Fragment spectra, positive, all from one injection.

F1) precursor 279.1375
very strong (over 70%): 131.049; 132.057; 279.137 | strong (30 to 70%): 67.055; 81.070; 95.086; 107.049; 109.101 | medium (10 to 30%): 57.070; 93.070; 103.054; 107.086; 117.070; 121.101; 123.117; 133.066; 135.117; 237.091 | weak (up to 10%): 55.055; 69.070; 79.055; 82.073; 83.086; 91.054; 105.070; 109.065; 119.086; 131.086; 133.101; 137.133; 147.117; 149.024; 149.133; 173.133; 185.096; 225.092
Ion formula probably C19H19O2+. (p = 0.72). RT 3.3 min.
Assigned peaks: m/z 55.055 C4H7+; m/z 57.070 C4H9+; m/z 67.055 C5H7+; m/z 69.070 C5H9+; m/z 79.055 C6H7+; m/z 81.070 C6H9+; m/z 83.086 C6H11+; m/z 91.054 C7H7+; m/z 93.070 C7H9+; m/z 95.086 C7H11+; m/z 103.054 C8H7+; m/z 105.070 C8H9+; m/z 107.049 C7H7O+; m/z 107.086 C8H11+; m/z 109.065 C7H9O+; m/z 109.101 C8H13+; m/z 117.070 C9H9+; m/z 119.086 C9H11+; m/z 121.101 C9H13+; m/z 131.049 C9H7O+; m/z 131.086 C10H11+; m/z 132.057 C9H8O+•; m/z 133.066 C9H9O+; m/z 133.101 C10H13+; m/z 147.117 C11H15+; m/z 185.096 C13H13O+; m/z 225.092 C15H13O2+; m/z 237.091 C16H13O2+; m/z 279.137 C19H19O2+ precursor

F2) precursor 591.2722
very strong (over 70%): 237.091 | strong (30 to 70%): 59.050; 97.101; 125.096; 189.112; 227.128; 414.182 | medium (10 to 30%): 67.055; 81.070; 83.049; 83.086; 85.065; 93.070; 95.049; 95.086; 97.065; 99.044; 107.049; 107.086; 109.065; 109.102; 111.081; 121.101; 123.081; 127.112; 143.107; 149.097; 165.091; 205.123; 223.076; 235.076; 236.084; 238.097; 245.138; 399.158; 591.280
Low-mass fragments fit 149.097 C10H13O+, 121.101 C9H13+, 109.102 C8H13+, 107.086 C8H11+, 97.101 C7H13+, 95.086 C7H11+, 93.070 C7H9+, 83.086 C6H11+, 81.070 C6H9+, 67.055 C5H7+, 59.050 C3H7O+. Candidate ion formulas, none certain: C31H44O9P+, score 0.10. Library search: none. RT 3.2 min.

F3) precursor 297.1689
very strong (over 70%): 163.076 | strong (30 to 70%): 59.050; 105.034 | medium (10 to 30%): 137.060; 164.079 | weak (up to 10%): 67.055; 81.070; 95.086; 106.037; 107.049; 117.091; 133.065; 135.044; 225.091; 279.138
Ion C16H25O5+, likely [M+H]+ of C16H24O5; structure open. (p = 0.89). RT 3.3 min.
Structure candidates for C16H24O5 [M+H]+, most likely first: CC(CO)OCC(C)OCC(C)OC(=O)c1ccccc1, p=0.18; 2-[2-(2-hydroxypropoxy)propoxy]propyl benzoate, CC(O)COC(C)COC(C)COC(=O)c1ccccc1, p=0.05; other, p=0.77
Assigned peaks: m/z 59.050 C3H7O+; m/z 67.055 C5H7+; m/z 81.070 C6H9+; m/z 95.086 C7H11+; m/z 105.034 C7H5O+; m/z 107.049 C7H7O+; m/z 117.091 C6H13O2+; m/z 133.065 C9H9O+; m/z 135.044 C8H7O2+; m/z 137.060 C8H9O2+; m/z 163.076 C10H11O2+

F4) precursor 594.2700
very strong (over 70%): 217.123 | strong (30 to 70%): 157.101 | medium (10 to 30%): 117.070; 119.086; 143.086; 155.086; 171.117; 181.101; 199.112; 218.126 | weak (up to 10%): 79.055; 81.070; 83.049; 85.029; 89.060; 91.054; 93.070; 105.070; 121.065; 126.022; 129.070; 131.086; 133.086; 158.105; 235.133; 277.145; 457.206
Low-mass fragments fit 171.117 C13H15+, 157.101 C12H13+, 155.086 C12H11+, 143.086 C11H11+, 129.070 C10H9+, 119.086 C9H11+, 117.070 C9H9+, 93.070 C7H9+, 91.054 C7H7+, 89.060 C4H9O2+, 85.029 C4H5O2+, 81.070 C6H9+. No confident formula. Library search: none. RT 3.1 min.

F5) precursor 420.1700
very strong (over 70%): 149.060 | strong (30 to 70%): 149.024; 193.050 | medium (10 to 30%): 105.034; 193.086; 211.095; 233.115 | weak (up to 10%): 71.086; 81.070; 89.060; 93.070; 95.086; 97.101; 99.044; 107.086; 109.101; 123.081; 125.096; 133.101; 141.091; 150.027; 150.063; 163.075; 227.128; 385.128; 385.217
Low-mass fragments fit 107.086 C8H11+, 95.086 C7H11+, 93.070 C7H9+, 81.070 C6H9+. No confident formula. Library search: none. RT 3.3 min.

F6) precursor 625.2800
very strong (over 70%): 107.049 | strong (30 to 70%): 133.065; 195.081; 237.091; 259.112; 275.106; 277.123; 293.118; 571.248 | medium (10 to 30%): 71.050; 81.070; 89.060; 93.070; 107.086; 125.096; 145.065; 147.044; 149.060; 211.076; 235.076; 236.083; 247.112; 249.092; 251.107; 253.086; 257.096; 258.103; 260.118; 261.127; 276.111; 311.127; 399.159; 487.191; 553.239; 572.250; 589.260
Ion C38H41O8+, likely [M+H]+ of C38H40O8; structure open. (p = 0.73). RT 3.1 min.
Assigned peaks: m/z 71.050 C4H7O+; m/z 81.070 C6H9+; m/z 93.070 C7H9+; m/z 107.049 C7H7O+; m/z 107.086 C8H11+; m/z 125.096 C8H13O+; m/z 133.065 C9H9O+; m/z 145.065 C10H9O+; m/z 147.044 C9H7O2+; m/z 149.060 C9H9O2+; m/z 195.081 C14H11O+; m/z 211.076 C14H11O2+; m/z 235.076 C16H11O2+; m/z 236.083 C16H12O2+•; m/z 237.091 C16H13O2+; m/z 247.112 C18H15O+; m/z 249.092 C17H13O2+; m/z 251.107 C17H15O2+; m/z 253.086 C16H13O3+; m/z 257.096 C19H13O+; m/z 258.103 C19H14O+•; m/z 259.112 C19H15O+; m/z 260.118 C19H16O+•; m/z 261.127 C19H17O+; m/z 275.106 C19H15O2+; m/z 277.123 C19H17O2+; m/z 293.118 C19H17O3+; m/z 311.127 C19H19O4+; m/z 399.159 C26H23O4+; m/z 553.239 C38H33O4+; m/z 571.248 C38H35O5+; m/z 589.260 C38H37O6+

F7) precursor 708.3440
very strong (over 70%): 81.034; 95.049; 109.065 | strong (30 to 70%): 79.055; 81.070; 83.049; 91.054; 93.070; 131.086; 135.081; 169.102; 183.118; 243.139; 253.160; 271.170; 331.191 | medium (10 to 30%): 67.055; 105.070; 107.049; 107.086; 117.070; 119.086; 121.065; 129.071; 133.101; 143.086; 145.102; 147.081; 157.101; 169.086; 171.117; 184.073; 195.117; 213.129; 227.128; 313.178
Ion C32H54NO16+, likely [M+NH4]+ of C32H50O16; structure open. (p = 0.85). RT 3.2 min.
Assigned peaks: m/z 67.055 C5H7+; m/z 79.055 C6H7+; m/z 81.034 C5H5O+; m/z 81.070 C6H9+; m/z 83.049 C5H7O+; m/z 91.054 C7H7+; m/z 93.070 C7H9+; m/z 95.049 C6H7O+; m/z 105.070 C8H9+; m/z 107.049 C7H7O+; m/z 107.086 C8H11+; m/z 109.065 C7H9O+; m/z 117.070 C9H9+; m/z 119.086 C9H11+; m/z 121.065 C8H9O+; m/z 129.071 C10H9+; m/z 131.086 C10H11+; m/z 133.101 C10H13+; m/z 135.081 C9H11O+; m/z 143.086 C11H11+; m/z 145.102 C11H13+; m/z 147.081 C10H11O+; m/z 157.101 C12H13+; m/z 169.086 C9H13O3+; m/z 169.102 C13H13+; m/z 171.117 C13H15+; m/z 183.118 C14H15+; m/z 184.073 C9H12O4+•; m/z 195.117 C15H15+; m/z 213.129 C15H17O+; m/z 227.128 C12H19O4+; m/z 243.139 C16H19O2+; m/z 253.160 C18H21O+; m/z 271.170 C18H23O2+; m/z 313.178 C20H25O3+; m/z 331.191 C20H27O4+

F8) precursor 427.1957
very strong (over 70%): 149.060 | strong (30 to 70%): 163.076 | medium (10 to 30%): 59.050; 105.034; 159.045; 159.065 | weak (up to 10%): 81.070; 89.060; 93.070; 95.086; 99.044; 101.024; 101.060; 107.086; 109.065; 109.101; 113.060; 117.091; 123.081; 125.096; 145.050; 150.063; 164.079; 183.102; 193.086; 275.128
Ion formula probably C19H32NaO9+. This spectrum alone may not be enough to confirm it. (p = 0.52). RT 3.2 min.
Assigned peaks: m/z 59.050 C3H7O+; m/z 81.070 C6H9+; m/z 89.060 C4H9O2+; m/z 93.070 C7H9+; m/z 95.086 C7H11+; m/z 99.044 C5H7O2+; m/z 101.024 C4H5O3+; m/z 101.060 C5H9O2+; m/z 105.034 C7H5O+; m/z 107.086 C8H11+; m/z 109.065 C7H9O+; m/z 109.101 C8H13+; m/z 113.060 C6H9O2+; m/z 117.091 C6H13O2+; m/z 123.081 C8H11O+; m/z 125.096 C8H13O+; m/z 145.050 C6H9O4+; m/z 149.060 C9H9O2+; m/z 159.045 C10H7O2+; m/z 159.065 C7H11O4+; m/z 163.076 C10H11O2+; m/z 183.102 C10H15O3+; m/z 193.086 C11H13O3+; m/z 275.128 C16H19O4+

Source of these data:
Organism: Homo sapiens
Acquired on: Q Exactive
Material: feces
Method: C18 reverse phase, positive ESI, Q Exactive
Extract: ethanol-water (9:1)
Time: day 1
